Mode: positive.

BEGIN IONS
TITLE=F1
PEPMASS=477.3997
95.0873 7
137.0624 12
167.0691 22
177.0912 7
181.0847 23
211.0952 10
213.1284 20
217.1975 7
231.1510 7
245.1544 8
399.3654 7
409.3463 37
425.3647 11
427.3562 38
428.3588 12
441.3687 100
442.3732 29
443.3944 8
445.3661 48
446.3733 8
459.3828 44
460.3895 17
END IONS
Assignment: Unassigned. Observed at 14.2 min.

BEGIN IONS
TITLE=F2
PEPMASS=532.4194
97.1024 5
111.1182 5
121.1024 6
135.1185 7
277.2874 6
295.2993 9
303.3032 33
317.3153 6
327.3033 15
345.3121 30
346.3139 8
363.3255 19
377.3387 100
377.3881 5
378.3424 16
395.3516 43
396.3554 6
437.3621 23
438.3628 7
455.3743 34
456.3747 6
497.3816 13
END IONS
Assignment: Neutral losses: H2O + NH3 to 497.3816. Fragments with one fitting formula: 111.1182 C8H15+, 97.1024 C7H13+. Observed at 14.4 min.

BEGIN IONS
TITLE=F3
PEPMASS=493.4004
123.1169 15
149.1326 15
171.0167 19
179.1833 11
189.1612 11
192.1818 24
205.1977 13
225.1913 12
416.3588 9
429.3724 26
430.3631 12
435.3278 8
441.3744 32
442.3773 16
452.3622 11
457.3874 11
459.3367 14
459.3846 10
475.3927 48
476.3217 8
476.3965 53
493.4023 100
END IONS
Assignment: Neutral losses: H2O to 475.3927. Observed at 14.5 min.

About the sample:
Organism or sample type: Euphorbia fiherenensis
Instrument: Maxis II q-TOF
Preparation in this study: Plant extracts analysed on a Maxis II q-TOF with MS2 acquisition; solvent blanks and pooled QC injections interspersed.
Data set: Various plant parts
Repository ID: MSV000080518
